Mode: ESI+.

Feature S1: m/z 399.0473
263.0569 (2), 299.0992 (2), 303.0280 (5, C12H13Cl2N2O3+ (C3H5NaO2 lost)), 339.0262 (44, C13H14Cl2N2NaO3+ (C2H4O2 lost)), 340.0293 (4), 399.0471 (100, C15H18Cl2N2NaO5+ precursor)
Assignment: C15H18Cl2N2NaO5+; most likely C15H18Cl2N2O5 as [M+Na]+. No structure assigned. This ion alone may not settle the call. Confidence 0.76. Eluted at 199 s.

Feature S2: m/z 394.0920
130.0648 (10, C9H8N+), 148.0753 (6, C9H10NO+), 178.0413 (9, C10H9ClN+), 221.0465 (4), 257.0235 (24, C11H11Cl2N2O+ (C4H11NO4 lost)), 258.0053 (4), 263.0576 (16, C13H12ClN2O2+ (C2H10ClNO3 lost)), 281.0232 (5, C13H11Cl2N2O+ (C2H11NO4 lost)), 299.0338 (100, C13H13Cl2N2O2+ (C2H9NO3 lost)), 300.0371 (9)
Assignment: C15H22Cl2N3O5+; most likely C15H18Cl2N2O5 as [M+NH4]+. No structure assigned. Confidence 0.82. Eluted at 199 s.
Candidates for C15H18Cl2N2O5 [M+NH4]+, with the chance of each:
- CC(=O)Nc1ccc(C(O)C(COC(C)=O)NC(=O)C(Cl)Cl)cc1 (in silico) 20%
- none of these 80%

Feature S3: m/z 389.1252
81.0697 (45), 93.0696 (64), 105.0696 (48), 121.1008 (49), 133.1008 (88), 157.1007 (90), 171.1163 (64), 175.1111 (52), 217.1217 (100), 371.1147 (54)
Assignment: Precursor loses H2O to 371.1147. Ranked ion formulas (unconfirmed): C17H25O8S+ (100% of fragment height). If right, neutral C17H24O8S, [M+H]+. Assuming C17H25O8S+: fragments: 371.1147 C17H23O7S+, 217.1217 C14H17O2+, 175.1111 C12H15O+, 171.1163 C13H15+, 157.1007 C12H13+, 105.0696 C8H9+, 93.0696 C7H9+, 81.0697 C6H9+. Eluted at 199 s.

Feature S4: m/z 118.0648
53.0388 (12, C4H5+ (C4H3N lost)), 55.0544 (4), 59.0730 (4), 60.0444 (4), 72.0806 (22), 91.0540 (63, C7H7+ (HCN lost)), 95.0489 (33), 105.0446 (6), 115.0538 (7), 118.0649 (100, C8H8N+ precursor)
Assignment: The ion is C8H8N+. A better scan would help confirm this. Confidence 0.96. Eluted at 201 s.

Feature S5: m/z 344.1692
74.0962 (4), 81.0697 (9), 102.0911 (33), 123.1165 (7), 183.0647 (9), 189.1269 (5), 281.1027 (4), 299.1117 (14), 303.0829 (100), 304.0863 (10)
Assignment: The ion is C16H26NO7+. A better scan would help confirm this. Much of the strong signal is not assigned to this ion. Eluted at 201 s.

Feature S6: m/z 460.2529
62.0601 (5, C2H8NO+), 81.0697 (6, C6H9+), 84.0806 (4), 102.0911 (100, C5H12NO+), 123.1165 (16, C9H15+), 128.1067 (4, C7H14NO+), 145.0492 (3), 159.0647 (4, C7H11O4+), 460.2534 (25, C22H38NO9+ precursor)
Assignment: Tentative composition C22H38NO9+. A better scan would help confirm this. Confidence 0.73. Eluted at 201 s.
Candidates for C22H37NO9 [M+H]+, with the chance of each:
- COC(=O)CCC(=O)OCCOC(=O)CCC(=O)OCCN1C(C)(C)CC(O)CC1(C)C (in silico) 11%
- none of these 89%

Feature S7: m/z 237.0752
69.0333 (7, C4H5O+ (C8H8O4 lost)), 135.0800 (8, C9H11O+ (C3H2O4 lost)), 147.0436 (5, C9H7O2+ (C3H6O3 lost)), 163.0748 (16, C10H11O2+ (C2H2O3 lost)), 191.0697 (24, C11H11O3+ (CH2O2 lost)), 192.0732 (7), 193.0490 (54, C10H9O4+ (C2H4O lost)), 219.0645 (100, C12H11O4+ (H2O lost)), 220.0678 (6), 237.0751 (92, C12H13O5+ precursor)
Assignment: Tentatively Radicinin, CC=Cc1cc2c(c(=O)o1)C(=O)C(O)C(C)O2 (C12H12O5, [M+H]+). Confidence 0.65. Eluted at 203 s.
Candidates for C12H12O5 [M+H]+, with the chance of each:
- Radicinin, CC=Cc1cc2c(c(=O)o1)C(=O)C(O)C(C)O2 65%
- none of these 35%

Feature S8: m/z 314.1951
83.0489 (5, C5H7O+), 97.0645 (4, C6H9O+), 139.0386 (14, C7H7O3+ (C9H21NO2 lost)), 181.0854 (18, C10H13O3+ (C6H15NO2 lost)), 209.1166 (100, C12H17O3+ (C4H11NO2 lost)), 210.1199 (8), 251.1270 (63, C14H19O4+ (C2H9NO lost)), 252.1304 (6), 287.0694 (6)
Assignment: C16H28NO5+; most likely C16H24O5 as [M+NH4]+. No structure assigned. Confidence 0.82. Eluted at 203 s.

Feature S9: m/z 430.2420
81.0697 (8, C6H9+), 84.0806 (7, C5H10N+ tetrahydropyridinium (piperidine type)), 99.0438 (5, C5H7O2+), 102.0910 (8, C5H12NO+), 115.0386 (12, C5H7O3+ from *C(=O)CCC(=O)OC), 123.1164 (27, C9H15+), 159.0647 (25, C7H11O4+ from *CCOC(=O)CCC(=O)OC), 216.1224 (100, C10H18NO4+), 217.1258 (6), 430.2420 (33, C21H36NO8+ precursor)
Assignment: Likely COC(=O)CCC(=O)OCCN1C(C)(C)CC(OC(=O)CCC(=O)OC)CC1(C)C (C21H35NO8, [M+H]+). Confidence 0.78. Eluted at 203 s.
Candidates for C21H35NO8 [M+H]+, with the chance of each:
- COC(=O)CCC(=O)OCCN1C(C)(C)CC(OC(=O)CCC(=O)OC)CC1(C)C 78%
- none of these 22%

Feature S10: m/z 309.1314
81.0697 (57, C6H9+), 95.0853 (12, C7H11+), 99.0802 (100, C6H11O+), 123.0437 (39, C7H7O2+ (C9H14O4 lost)), 123.0801 (12, C8H11O+ (C8H10O5 lost)), 141.0906 (12, C8H13O2+ (C8H8O4 lost)), 167.0334 (17, C8H7O4+ (C8H14O2 lost)), 169.0491 (25, C8H9O4+ (C8H12O2 lost)), 195.0283 (10, C9H7O5+ (C7H14O lost)), 309.1287 (31)
Assignment: Tentatively 11-Hydroxycurvularin, CC1CCCC(O)CC(=O)c2c(O)cc(O)cc2CC(=O)O1 (C16H20O6, [M+H]+). Confidence 0.67. Eluted at 205 s.
Candidates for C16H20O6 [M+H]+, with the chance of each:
- 11-Hydroxycurvularin, CC1CCCC(O)CC(=O)c2c(O)cc(O)cc2CC(=O)O1 67%
- Curvulone C, CC1CCCC(CC(=O)c2c(O)cc(O)cc2CC(=O)O)O1 9%
- Sumalactone D, CC(O)C1CCCCC(=O)c2c(O)cc(O)cc2CC(=O)O1 4%
- none of these 20%

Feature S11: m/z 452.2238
84.0806 (54, C5H10N+), 110.0961 (4, C7H12N+), 123.1165 (18, C9H15+), 166.1586 (31, C11H20N+), 221.0800 (4, C12H13O4+), 298.2003 (100, C16H28NO4+ (C5H7NaO4 lost)), 299.2036 (10), 452.2239 (29, C21H35NNaO8+ precursor)
Assignment: Tentatively COC(=O)CCC(=O)OCCN1C(C)(C)CC(OC(=O)CCC(=O)OC)CC1(C)C (C21H35NO8, [M+Na]+). Confidence 0.52. Eluted at 205 s.
Candidates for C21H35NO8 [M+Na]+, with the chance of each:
- COC(=O)CCC(=O)OCCN1C(C)(C)CC(OC(=O)CCC(=O)OC)CC1(C)C 52%
- none of these 48%

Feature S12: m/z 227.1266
93.0696 (14, C7H9+ (C5H10O4 lost)), 139.0750 (16, C8H11O2+ (C4H8O2 lost)), 149.0593 (17, C9H9O2+ (C3H10O2 lost)), 149.0956 (25, C10H13O+ (C2H6O3 lost)), 153.0905 (22, C9H13O2+ (C3H6O2 lost)), 167.0698 (28, C9H11O3+ (C3H8O lost)), 167.1061 (100, C10H15O2+ (C2H4O2 lost)), 209.0803 (86), 209.1158 (25, C12H17O3+ (H2O lost)), 227.1257 (12, C12H19O4+ precursor)
Assignment: C12H19O4+; most likely C12H18O4 as [M+H]+. No structure assigned. A better scan would help confirm this. Confidence 0.87. Eluted at 205 s.

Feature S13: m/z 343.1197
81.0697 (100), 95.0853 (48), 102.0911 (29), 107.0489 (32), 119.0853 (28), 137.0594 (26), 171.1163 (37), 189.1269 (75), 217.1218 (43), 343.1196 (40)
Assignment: Ranked ion formulas (unconfirmed): C19H20ClN2O2+ (100% of fragment height). If right, neutral C19H19ClN2O2, [M+H]+. Assuming C19H20ClN2O2+: peaks explained: 217.1218 C14H17O2+, 189.1269 C13H17O+, 171.1163 C13H15+, 137.0594 C8H9O2+, 119.0853 C9H11+, 107.0489 C7H7O+, 102.0911 C5H12NO+, 95.0853 C7H11+, 81.0697 C6H9+. Eluted at 208 s.

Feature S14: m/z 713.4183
81.0697 (10, C6H9+), 84.0806 (26, C5H10N+), 115.0386 (9, C5H7O3+), 123.1165 (29, C9H15+), 159.0647 (23, C7H11O4+), 166.1585 (7, C11H20N+), 216.1224 (100, C10H18NO4+), 298.2003 (25, C16H28NO4+), 499.3000 (8, C25H43N2O8+), 713.4187 (17, C36H61N2O12+ precursor)
Assignment: Tentative composition C36H61N2O12+. Confidence 0.67. Eluted at 209 s.

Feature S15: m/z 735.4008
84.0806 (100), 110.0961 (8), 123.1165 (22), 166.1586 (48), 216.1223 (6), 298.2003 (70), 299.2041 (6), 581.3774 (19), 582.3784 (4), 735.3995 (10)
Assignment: Small ions: 166.1586 C11H20N+, 123.1165 C9H15+, 110.0961 C7H12N+, 84.0806 C5H10N+. Often a marker: 84.0806 (lysine or pipecolate immonium); isomers are possible. Eluted at 210 s.

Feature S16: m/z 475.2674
173.0957 (24, C12H13O+), 249.1088 (100), 307.1686 (15), 333.0747 (23), 403.2258 (27, C27H31O3+ (H8O4 lost)), 421.2360 (85, C27H33O4+ (3 H2O lost)), 439.2464 (85, C27H35O5+ (2 H2O lost)), 440.2497 (16), 457.2566 (37, C27H37O6+ (H2O lost)), 475.2687 (49, C27H39O7+ precursor)
Assignment: The ion is C27H39O7+. Confidence 0.98. Eluted at 211 s.

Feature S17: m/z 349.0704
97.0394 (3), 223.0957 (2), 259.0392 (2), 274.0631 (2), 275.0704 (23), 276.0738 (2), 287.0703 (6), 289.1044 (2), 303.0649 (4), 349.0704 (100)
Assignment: Precursor loses CH2O2 to 303.0649, C2H2O3 to 275.0704. Small ions: 97.0394 C4H5N2O+. Ranked ion formulas (unconfirmed): C13H13N6O4S+ (82% of fragment height); C18H15ClN2NaO2+ (84% of fragment height). Eluted at 214 s.

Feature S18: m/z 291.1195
81.0696 (2), 95.0852 (3, C7H11+ (C7H9NaO5 lost)), 123.0801 (2, C8H11O+ (C6H9NaO4 lost)), 191.1063 (2, C12H15O2+ (C2H5NaO3 lost)), 245.0790 (2), 249.1090 (44, C12H18NaO4+ (C2H2O lost)), 250.1125 (10), 273.0748 (3), 291.1194 (100, C14H20NaO5+ precursor)
Assignment: Tentative composition C14H20NaO5+. A better scan would help confirm this. Confidence 0.79. Eluted at 214 s.

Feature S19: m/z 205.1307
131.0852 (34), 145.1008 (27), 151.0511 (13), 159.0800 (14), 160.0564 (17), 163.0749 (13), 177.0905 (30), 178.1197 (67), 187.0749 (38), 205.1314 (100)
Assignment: Tentative composition C10H18N2NaO+. A better scan would help confirm this. Eluted at 214 s.

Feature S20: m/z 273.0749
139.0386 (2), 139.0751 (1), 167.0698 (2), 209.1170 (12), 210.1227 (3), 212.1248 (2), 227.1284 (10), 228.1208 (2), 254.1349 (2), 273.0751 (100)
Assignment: Tentative composition C15H13O5+. A better scan would help confirm this. Eluted at 219 s.

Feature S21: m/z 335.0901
271.0721 (7), 289.0850 (18, C19H13O3+ (CH2O2 lost)), 291.0643 (19, C18H11O4+ (C2H4O lost)), 299.0692 (13, C20H11O3+ (2 H2O lost)), 300.0761 (5), 317.0797 (100, C20H13O4+ (H2O lost)), 318.0830 (11), 335.0908 (91, C20H15O5+ precursor)
Assignment: C20H15O5+; most likely C20H14O5 as [M+H]+. No structure assigned. Confidence 0.88. Eluted at 219 s.
Candidates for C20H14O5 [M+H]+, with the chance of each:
- O=C1C=Cc2c3c4c(c(O)ccc4c4ccc(O)c1c24)C(O)CC3O (in silico) 13%
- O=C1CC2C(=C3c4c2ccc(O)c4C(=O)CC3O)c2cccc(O)c21 (in silico) 4%
- none of these 83%

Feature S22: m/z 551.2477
139.0386 (17, C7H7O3+), 203.1062 (18, C13H15O2+), 205.0854 (10, C12H13O3+), 209.1167 (13, C12H17O3+), 221.1166 (15, C13H17O3+), 225.1114 (14, C12H17O4+), 251.1271 (15, C14H19O4+), 265.1063 (37, C14H17O5+), 269.1377 (100, C14H21O5+), 283.1172 (14, C14H19O6+)
Assignment: Tentative composition C28H39O11+. Confidence 0.77. Eluted at 220 s.

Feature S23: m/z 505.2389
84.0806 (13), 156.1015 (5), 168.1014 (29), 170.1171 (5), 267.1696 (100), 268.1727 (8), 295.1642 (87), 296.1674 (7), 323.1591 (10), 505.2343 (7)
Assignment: Small ions: 170.1171 C9H16NO2+, 156.1015 C8H14NO2+, 84.0806 C5H10N+. Ranked ion formulas (unconfirmed): C23H41N2O6S2+ (100% of fragment height). Eluted at 222 s.

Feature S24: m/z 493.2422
102.0911 (10), 113.0594 (16, C6H9O2+), 165.0906 (9, C10H13O2+), 207.1010 (15, C12H15O3+), 209.1165 (22, C12H17O3+), 224.1035 (8), 225.1115 (76, C12H17O4+), 226.1148 (9), 251.1264 (14, C14H19O4+), 269.1376 (100, C14H21O5+)
Assignment: Tentative composition C26H37O9+. Confidence 0.81. Eluted at 223 s.

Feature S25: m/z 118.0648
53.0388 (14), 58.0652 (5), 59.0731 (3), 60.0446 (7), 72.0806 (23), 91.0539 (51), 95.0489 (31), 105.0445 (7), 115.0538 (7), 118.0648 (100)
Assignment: The ion is C8H8N+. Eluted at 224 s.

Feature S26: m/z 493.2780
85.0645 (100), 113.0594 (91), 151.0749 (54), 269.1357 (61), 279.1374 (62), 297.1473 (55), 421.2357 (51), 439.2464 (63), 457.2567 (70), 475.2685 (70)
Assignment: Precursor loses H2O to 475.2685, 2 H2O to 457.2567, 3 H2O to 439.2464. Small ions: 113.0594 C6H9O2+, 85.0645 C5H9O+. Ranked ion formulas (unconfirmed): C28H37N4O4+ (94% of fragment height). Eluted at 227 s.

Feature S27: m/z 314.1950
97.0646 (13, C6H9O+), 139.0386 (33, C7H7O3+ (C9H21NO2 lost)), 163.0722 (71), 177.0891 (20), 185.0805 (15, C9H13O4+ (C7H15NO lost)), 209.1158 (17, C12H17O3+ (C4H11NO2 lost)), 211.1435 (19), 251.1268 (30, C14H19O4+ (C2H9NO lost)), 269.1376 (100, C14H21O5+ (C2H7N lost)), 287.0694 (32)
Assignment: Tentative composition C16H28NO5+. Confidence 0.57. Eluted at 228 s.

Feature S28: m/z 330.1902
69.0698 (32, C5H9+), 81.0697 (45, C6H9+), 91.0540 (30, C7H7+), 99.0802 (30, C6H11O+), 109.0645 (100, C7H9O+), 131.0853 (29, C10H11+ (C6H17NO6 lost)), 159.0801 (53, C11H11O+ (C5H17NO5 lost)), 217.1218 (28, C14H17O2+ (C2H11NO4 lost)), 223.0959 (38), 235.1322 (54, C14H19O3+ (C2H9NO3 lost))
Assignment: Tentative composition C16H28NO6+. Confidence 0.83. Eluted at 229 s.

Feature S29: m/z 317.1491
120.0805 (15, C8H10N+ (C9H11NO4 lost)), 148.0753 (100, C9H10NO+ (C8H11NO3 lost)), 149.0788 (5), 170.0596 (6, C11H8NO+ (C6H13NO3 lost)), 241.0827 (5), 243.0985 (4), 285.0726 (12), 289.0850 (6), 299.0689 (11), 299.1378 (9, C17H19N2O3+ (H2O lost))
Assignment: Tentative composition C17H21N2O4+. Confidence 0.81. Eluted at 233 s.

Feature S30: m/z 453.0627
86.0598 (11), 286.0616 (13, C19H10O3+•), 287.0694 (100, C19H11O3+ (C4H6O5S lost)), 288.0739 (18), 315.0642 (57, C20H11O4+ (C3H6O4S lost)), 316.0705 (33), 333.0747 (11, C20H13O5+ (C3H4O3S lost)), 371.0359 (29), 435.0517 (95, C23H15O7S+ (H2O lost)), 436.0551 (15)
Assignment: C23H17O8S+; most likely C23H16O8S as [M+H]+. No structure assigned. Confidence 0.78. Eluted at 235 s.

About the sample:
Organism or sample type: Alternaria
Acquired on: Q Exactive
Run details: extract: ethyl acetate; material: fungal culture extract; method: C18 reverse phase, positive ESI, Q Exactive; time: 3 weeks
Data set: Chemical and Genetic Fungal Diversity
MassIVE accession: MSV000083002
